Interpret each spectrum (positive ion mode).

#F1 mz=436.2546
111.008 41 C5H3O3+
115.075 345 C6H11O2+
129.018 999 C5H5O4+
139.003 94
157.013 223 C6H5O5+
185.081 614 C9H13O4+
217.035 89 C8H9O7+
243.087 45
259.154 98 C13H23O5+
Interpretation: [M+NH4]+ of C20H34O9; a weak lead is CCCCOC(=O)COC(=O)CC(O)(CC(=O)OCCCC)C(=O)OCCCC or something close to it. Class: Carboxylic acids and derivatives. (p = 0.52). Retention 10.0 min.

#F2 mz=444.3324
81.070 211 C6H9+
95.086 116 C7H11+
105.070 95 C8H9+
109.101 117 C8H13+
119.086 98 C9H11+
121.101 107
123.117 127 C9H15+
133.101 116
145.101 200
147.117 301 C11H15+
157.101 93 C12H13+
159.117 169 C12H15+
161.133 126 C12H17+
171.117 114 C13H15+
173.133 90 C13H17+
185.133 270 C14H17+
187.148 180 C14H19+
203.143 222 C14H19O+
203.180 264 C15H23+
205.159 275 C14H21O+
227.180 999 C17H23+
235.206 412 C16H27O+
245.190 107
259.206 584
267.211 270
277.217 109
285.222 645
317.248 235 C21H33O2+
Interpretation: Best ion formula, uncertain: C24H46NO6+. This scan alone may not settle the call. (p = 0.82). Retention 10.2 min.

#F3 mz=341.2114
81.070 310 C6H9+
83.086 126 C6H11+
93.070 173 C7H9+
95.086 317 C7H11+
105.070 118 C8H9+
107.086 200 C8H11+
109.101 257 C8H13+
119.086 118 C9H11+
121.101 297
123.117 151 C9H15+
131.086 133 C10H11+
135.117 202 C10H15+
145.101 122
153.128 256 C10H17O+
155.086 138 C12H11+
157.101 114 C12H13+
169.101 160 C13H13+
183.118 140 C14H15+
197.133 204 C15H17+
213.127 140 C15H17O+
239.143 134 C17H19O+
243.211 131 C18H27+ loss of C4H2O3
253.195 153 C19H25+ loss of C3H4O3
261.222 257
279.232 999
281.190 391 C20H25O+ loss of C2H4O2
296.259 960
341.210 393 precursor
Interpretation: Best ion formula, uncertain: C22H29O3+. (p = 0.85). Retention 10.4 min.

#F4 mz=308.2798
85.101 203 C6H13+
89.060 817
107.070 57 C4H11O3+
133.086 196
151.097 999 C6H15O4+
291.253 132 C16H35O4+ loss of NH3
Interpretation: [M+NH4]+ of C16H34O4; a weak lead is 2-[2-(2-decoxyethoxy)ethoxy]ethanol, CCCCCCCCCCOCCOCCOCCO or something close to it. (p = 0.56). Retention 10.4 min.
Structure candidates for C16H34O4 [M+NH4]+, most likely first: 2-[2-(2-decoxyethoxy)ethoxy]ethanol, CCCCCCCCCCOCCOCCOCCO (0.56) | 2-[2-[2-(8-methylnonoxy)ethoxy]ethoxy]ethanol, CC(C)CCCCCCCOCCOCCOCCO (0.11) | none of these (0.33)

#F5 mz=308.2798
85.101 236 C6H13+
89.060 999
107.070 46 C4H11O3+
133.086 309
151.097 696 C6H15O4+
291.253 275 C16H35O4+ loss of NH3
Interpretation: [M+NH4]+ of C16H34O4; a weak lead is 2-[2-(2-decoxyethoxy)ethoxy]ethanol, CCCCCCCCCCOCCOCCOCCO or something close to it. (p = 0.56). Retention 10.5 min.
Structure candidates for C16H34O4 [M+NH4]+, most likely first: 2-[2-(2-decoxyethoxy)ethoxy]ethanol, CCCCCCCCCCOCCOCCOCCO (0.56) | 2-[2-[2-(8-methylnonoxy)ethoxy]ethoxy]ethanol, CC(C)CCCCCCCOCCOCCOCCO (0.11) | none of these (0.33)

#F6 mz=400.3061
89.060 407
93.070 66 C7H9+
121.065 621 C8H9O+
133.086 223
147.081 59 C10H11O+
165.091 410 C10H13O2+
177.112 53
209.117 107 C12H17O3+
233.190 55
271.154 999 C14H23O5+
277.216 48
383.280 91 C22H39O5+ loss of NH3
Interpretation: [M+NH4]+ of C22H38O5, probably Triton X-45(n=4), CC(C)(C)CC(C)(C)c1ccc(OCCOCCOCCOCCO)cc1. (p = 0.79). Retention 10.5 min.
Structure candidates for C22H38O5 [M+NH4]+, most likely first: Triton X-45(n=4), CC(C)(C)CC(C)(C)c1ccc(OCCOCCOCCOCCO)cc1 (0.79) | none of these (0.21)

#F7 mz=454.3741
83.086 99 C6H11+
85.101 807 C6H13+
87.044 104 C4H7O2+
89.060 999 C4H9O2+
99.117 74 C7H15+
103.075 46 C5H11O2+
117.091 173 C6H13O2+
131.107 44 C7H15O2+
133.086 274
141.164 97 C10H21+
147.102 45 C7H15O3+
175.133 44 C9H19O3+
177.112 64 C8H17O4+
185.190 94 C12H25O+
229.216 125 C14H29O2+
273.243 183
437.348 97 C23H49O7+ loss of NH3
Interpretation: [M+NH4]+ of C23H48O7; a weak lead is CCCCCCCCCCCOCCOCCOCCOCCOCCOCCO or something close to it. Class: Organooxygen compounds. (p = 0.51). Retention 10.6 min.

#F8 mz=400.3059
89.060 422
93.070 96 C7H9+
95.086 49 C7H11+
121.065 578 C8H9O+
133.086 202
147.081 61 C10H11O+
165.091 413 C10H13O2+
177.112 46
209.117 100 C12H17O3+
233.190 55
271.154 999 C14H23O5+
277.216 62
311.295 57 C20H39O2+ loss of C2H3NO3
383.281 85
Interpretation: [M+NH4]+ of C22H38O5; a weak lead is Triton X-45(n=4), CC(C)(C)CC(C)(C)c1ccc(OCCOCCOCCOCCO)cc1 or something close to it. (p = 0.51). Retention 10.6 min.
Structure candidates for C22H38O5 [M+NH4]+, most likely first: Triton X-45(n=4), CC(C)(C)CC(C)(C)c1ccc(OCCOCCOCCOCCO)cc1 (0.35) | none of these (0.65)

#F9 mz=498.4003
83.086 53 C6H11+
85.101 385 C6H13+
87.044 80 C4H7O2+
89.060 999 C4H9O2+
117.091 46 C6H13O2+
131.107 153 C7H15O2+
133.086 183
141.164 46 C10H21+
177.112 98 C8H17O4+
185.190 41 C12H25O+
195.123 72 C8H19O5+
229.217 172 C14H29O2+
273.243 85 C16H33O3+
287.259 43
481.374 59 C25H53O8+ loss of NH3
Interpretation: [M+NH4]+ of C25H52O8; a weak lead is CCCCCCCCCCCOCCOCCOCCOCCOCCOCCOCCO or something close to it. (p = 0.51). Retention 10.6 min.

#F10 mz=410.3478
83.086 55 C6H11+
85.101 391 C6H13+
87.044 60 C4H7O2+
89.060 999
131.107 95 C7H15O2+
133.086 82
177.112 98
229.217 208
393.322 153 C21H45O6+ loss of NH3
Interpretation: [M+NH4]+ of C21H44O6; a weak lead is 2-[2-[2-[2-(2-undecoxyethoxy)ethoxy]ethoxy]ethoxy]ethanol, CCCCCCCCCCCOCCOCCOCCOCCOCCO or something close to it. (p = 0.51). Retention 10.6 min.

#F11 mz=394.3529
83.086 56 C6H11+
85.101 445 C6H13+
87.044 58 C4H7O2+
87.081 92 C5H11O+
89.060 851
99.117 65 C7H15+
103.076 109 C5H11O2+
131.107 181 C7H15O2+
133.086 96
141.164 88 C10H21+
147.102 70 C7H15O3+
149.024 69
185.190 73 C12H25O+
209.139 56 C9H21O5+
229.217 236
243.232 224
273.243 51
287.259 140
349.296 999 C19H41O5+ loss of C2H7N
394.354 147 precursor
Interpretation: Likely formula C21H44O5 ([M+NH4]+, ion C21H48NO5+). This scan alone may not settle the call. (p = 0.84). Retention 10.7 min.

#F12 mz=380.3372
81.070 44 C6H9+
85.101 226 C6H13+
87.044 46 C4H7O2+
89.060 824
95.086 69 C7H11+
107.070 61 C4H11O3+
109.101 43 C8H13+
113.096 55 C7H13O+
117.055 75 C5H9O3+
129.018 183
130.022 97
131.023 97
133.086 496
151.097 90 C6H15O4+
177.112 92
185.081 78
186.084 74
187.086 80
195.123 999 C8H19O5+
267.195 60
277.217 126
309.242 120
363.311 295 C20H43O5+ loss of NH3
Interpretation: Likely 3,6,9,12-Tetraoxatetracosan-1-ol, CCCCCCCCCCCCOCCOCCOCCOCCO or a close isomer (C20H42O5, [M+NH4]+). (p = 0.78). Retention 10.7 min.
Structure candidates for C20H42O5 [M+NH4]+, most likely first: 3,6,9,12-Tetraoxatetracosan-1-ol, CCCCCCCCCCCCOCCOCCOCCOCCO (0.78) | 2-[2-[2-[2-(3-methylundecoxy)ethoxy]ethoxy]ethoxy]ethanol, CCCCCCCCC(C)CCOCCOCCOCCOCCO (0.06) | none of these (0.16)

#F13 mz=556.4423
85.101 226 C6H13+
87.044 54 C4H7O2+
89.060 999 C4H9O2+
133.086 623
177.112 186 C8H17O4+
283.176 53 C12H27O7+
371.228 203 C16H35O9+
Interpretation: [M+NH4]+ of C28H58O9; a weak lead is Octaethylene glycol monododecyl ether, CCCCCCCCCCCCOCCOCCOCCOCCOCCOCCOCCOCCO or something close to it. Class: Organooxygen compounds. (p = 0.57). Retention 10.9 min.
Structure candidates for C28H58O9 [M+NH4]+, most likely first: Octaethylene glycol monododecyl ether, CCCCCCCCCCCCOCCOCCOCCOCCOCCOCCOCCOCCO (0.57) | none of these (0.43)

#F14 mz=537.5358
281.296 331 C18H37N2+
282.280 999 C18H36NO+
299.306 234 C18H39N2O+
537.536 83 precursor
Interpretation: Likely N-[2-(hexadecanoylamino)ethyl]hexadecanamide, CCCCCCCCCCCCCCCC(=O)NCCNC(=O)CCCCCCCCCCCCCCC or a close isomer (C34H68N2O2, [M+H]+). (p = 0.73). Retention 10.9 min.
Structure candidates for C34H68N2O2 [M+H]+, most likely first: N-[2-(hexadecanoylamino)ethyl]hexadecanamide, CCCCCCCCCCCCCCCC(=O)NCCNC(=O)CCCCCCCCCCCCCCC (0.73) | 2-hexyl-N-[2-(2-hexyldecanoylamino)ethyl]decanamide, CCCCCCCCC(CCCCCC)C(=O)NCCNC(=O)C(CCCCCC)CCCCCCCC (0.04) | none of these (0.23)

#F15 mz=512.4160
85.101 623 C6H13+
87.044 48 C4H7O2+
89.060 999 C4H9O2+
99.117 45 C7H15+
117.091 65 C6H13O2+
133.086 700
177.112 122 C8H17O4+
199.206 54 C13H27O+
239.149 138 C10H23O6+
257.248 57 C16H33O2+
327.202 190 C14H31O8+
Interpretation: [M+NH4]+ of C26H54O8; a weak lead is Dodecylheptaglycol, CCCCCCCCCCCCOCCOCCOCCOCCOCCOCCOCCO or something close to it. Class: Organooxygen compounds. (p = 0.68). Retention 10.9 min.
Structure candidates for C26H54O8 [M+NH4]+, most likely first: Dodecylheptaglycol, CCCCCCCCCCCCOCCOCCOCCOCCOCCOCCOCCO (0.68) | none of these (0.32)

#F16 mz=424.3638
83.086 54 C6H11+
85.101 999 C6H13+
89.060 673
99.117 77 C7H15+
103.075 87 C5H11O2+
117.091 91 C6H13O2+
133.086 438
141.164 76 C10H21+
151.097 106 C6H15O4+
191.128 93 C9H19O4+
199.206 93 C13H27O+
209.139 63 C9H21O5+
229.217 41 C14H29O2+
239.149 252 C10H23O6+
257.248 93
273.243 48
407.337 118 C22H47O6+ loss of NH3
Interpretation: [M+NH4]+ of C22H46O6; a weak lead is Laureth-5, CCCCCCCCCCCCOCCOCCOCCOCCOCCO or something close to it. Class: Organooxygen compounds. (p = 0.70). Retention 10.9 min.

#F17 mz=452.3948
85.101 147 C6H13+
89.060 948
97.101 44 C7H13+
111.117 46 C8H15+
133.086 718
151.097 67 C6H15O4+
177.112 161
195.123 43 C8H19O5+
239.149 383 C10H23O6+
257.248 120
301.274 49
407.337 999 C22H47O6+ loss of C2H7N
452.395 348 precursor
Interpretation: [M+NH4]+ of C24H50O6; a weak lead is CCCCCCCCCCCCCCOCCOCCOCCOCCOCCO or something close to it. (p = 0.70). Retention 11.0 min.
Structure candidates for C24H50O6 [M+NH4]+, most likely first: CCCCCCCCCCCCCCOCCOCCOCCOCCOCCO (0.70) | none of these (0.30)

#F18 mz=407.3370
83.086 41 C6H11+
85.101 201 C6H13+
89.060 999
97.101 43 C7H13+
111.044 46 C6H7O2+
111.117 61 C8H15+
133.086 469
143.070 43 C7H11O3+
149.024 773
151.096 40 C6H15O4+
161.081 43 C7H13O4+
167.034 40
177.112 71
239.149 104 C10H23O6+
326.241 64
Interpretation: [M+H]+ of C22H46O6; a weak lead is Laureth-5, CCCCCCCCCCCCOCCOCCOCCOCCOCCO or something close to it. Class: Organooxygen compounds. (p = 0.60). Retention 11.0 min.
Structure candidates for C22H46O6 [M+H]+, most likely first: Laureth-5, CCCCCCCCCCCCOCCOCCOCCOCCOCCO (0.28) | CCCCCCCCC(C)CCOCCOCCOCCOCCOCCO (0.04) | none of these (0.68)

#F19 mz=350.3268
85.101 359 C6H13+
89.060 782
93.070 196 C7H9+
107.070 63 C4H11O3+
110.097 42
133.086 241
133.101 153
151.097 999 C6H15O4+
168.138 104 C10H18NO+
200.201 97
309.224 42
333.301 264 C19H41O4+ loss of NH3
Interpretation: [M+NH4]+ of C19H40O4; a weak lead is 2-[2-(2-tridecoxyethoxy)ethoxy]ethanol, CCCCCCCCCCCCCOCCOCCOCCO or something close to it. Class: Organooxygen compounds. (p = 0.55). Retention 11.0 min.
Structure candidates for C19H40O4 [M+NH4]+, most likely first: 2-[2-(2-tridecoxyethoxy)ethoxy]ethanol, CCCCCCCCCCCCCOCCOCCOCCO (0.55) | none of these (0.45)

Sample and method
Source given for the study: environmental samples
Mass spectrometer: Q Exactive
Study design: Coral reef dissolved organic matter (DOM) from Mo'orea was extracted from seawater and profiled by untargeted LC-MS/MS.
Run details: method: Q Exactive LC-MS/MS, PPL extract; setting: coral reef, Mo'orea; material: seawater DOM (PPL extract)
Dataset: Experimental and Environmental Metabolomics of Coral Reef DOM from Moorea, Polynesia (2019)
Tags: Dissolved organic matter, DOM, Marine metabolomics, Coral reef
